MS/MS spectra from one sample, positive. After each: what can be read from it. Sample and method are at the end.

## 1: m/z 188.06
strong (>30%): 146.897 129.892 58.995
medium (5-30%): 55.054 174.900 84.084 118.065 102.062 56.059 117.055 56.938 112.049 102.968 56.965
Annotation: Reads as inorganic or metal-containing ion. This scan alone may not settle the call. Estimated probability 0.78. Retention time: 5.4 min.

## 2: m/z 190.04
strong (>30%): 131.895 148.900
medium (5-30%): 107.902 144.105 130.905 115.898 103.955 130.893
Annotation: Reads as inorganic or metal-containing ion. Estimated probability 0.80. Retention time: 5.4 min.

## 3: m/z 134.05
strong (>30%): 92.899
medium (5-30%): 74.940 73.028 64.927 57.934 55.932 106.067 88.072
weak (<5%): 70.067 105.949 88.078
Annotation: Reads as inorganic or metal-containing ion. This scan alone may not settle the call. Estimated probability 0.78. Retention time: 5.4 min.

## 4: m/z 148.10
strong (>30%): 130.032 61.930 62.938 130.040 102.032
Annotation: Reads as inorganic or metal-containing ion. This scan alone may not settle the call. Estimated probability 0.78. Retention time: 5.4 min.

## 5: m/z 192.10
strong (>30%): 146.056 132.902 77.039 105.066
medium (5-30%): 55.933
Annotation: Reads as inorganic or metal-containing ion. This scan alone may not settle the call. Estimated probability 0.78. The spectrum may be mixed. Retention time: 5.4 min.

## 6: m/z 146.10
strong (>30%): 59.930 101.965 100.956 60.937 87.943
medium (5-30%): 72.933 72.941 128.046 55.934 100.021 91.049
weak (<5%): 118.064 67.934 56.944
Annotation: Reads as inorganic or metal-containing ion. Estimated probability 0.80. Retention time: 5.4 min.

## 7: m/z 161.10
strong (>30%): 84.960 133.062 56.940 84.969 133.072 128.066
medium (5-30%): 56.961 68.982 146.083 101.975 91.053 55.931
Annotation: Reads as inorganic or metal-containing ion. This scan alone may not settle the call. Estimated probability 0.78. Retention time: 5.4 min.

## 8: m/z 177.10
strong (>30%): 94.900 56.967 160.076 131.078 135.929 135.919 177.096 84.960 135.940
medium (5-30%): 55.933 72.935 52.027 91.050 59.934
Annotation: Reads as inorganic or metal-containing ion. This scan alone may not settle the call. Estimated probability 0.78. Retention time: 5.4 min.

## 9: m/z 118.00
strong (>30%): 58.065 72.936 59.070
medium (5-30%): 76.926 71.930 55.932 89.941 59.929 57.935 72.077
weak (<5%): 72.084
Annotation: Reads as inorganic or metal-containing ion. Estimated probability 0.80. Retention time: 5.5 min.

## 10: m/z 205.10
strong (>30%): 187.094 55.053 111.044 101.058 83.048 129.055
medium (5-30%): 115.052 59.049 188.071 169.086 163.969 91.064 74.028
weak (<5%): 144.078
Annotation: Reads as inorganic or metal-containing ion. This scan alone may not settle the call. Estimated probability 0.78. Retention time: 5.5 min.

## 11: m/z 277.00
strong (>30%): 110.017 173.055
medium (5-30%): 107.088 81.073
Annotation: Reads as inorganic or metal-containing ion. This scan alone may not settle the call. Estimated probability 0.78. Retention time: 5.5 min.

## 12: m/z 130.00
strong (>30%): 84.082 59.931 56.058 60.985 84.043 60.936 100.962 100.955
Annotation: Reads as inorganic or metal-containing ion. This scan alone may not settle the call. Estimated probability 0.78. Retention time: 5.5 min.

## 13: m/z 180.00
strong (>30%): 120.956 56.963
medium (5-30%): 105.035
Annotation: Reads as inorganic or metal-containing ion. This scan alone may not settle the call. Estimated probability 0.78. Retention time: 5.5 min.

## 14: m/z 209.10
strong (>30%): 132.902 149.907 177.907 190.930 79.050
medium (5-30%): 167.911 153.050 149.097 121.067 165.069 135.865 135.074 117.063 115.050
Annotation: Reads as inorganic or metal-containing ion. This scan alone may not settle the call. Estimated probability 0.78. Retention time: 5.5 min.

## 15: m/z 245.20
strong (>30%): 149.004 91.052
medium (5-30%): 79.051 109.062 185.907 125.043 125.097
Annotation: Reads as inorganic or metal-containing ion. This scan alone may not settle the call. Estimated probability 0.78. The spectrum may be mixed. Retention time: 5.5 min.

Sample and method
Organism: Mus musculus
Instrument: ABI Sciex 5600 TripleTOF
Preparation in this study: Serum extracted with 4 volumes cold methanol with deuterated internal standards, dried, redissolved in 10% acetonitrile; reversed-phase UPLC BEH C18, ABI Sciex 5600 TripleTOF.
Treatment: untreated control
Genotype: wild type
Material: serum
This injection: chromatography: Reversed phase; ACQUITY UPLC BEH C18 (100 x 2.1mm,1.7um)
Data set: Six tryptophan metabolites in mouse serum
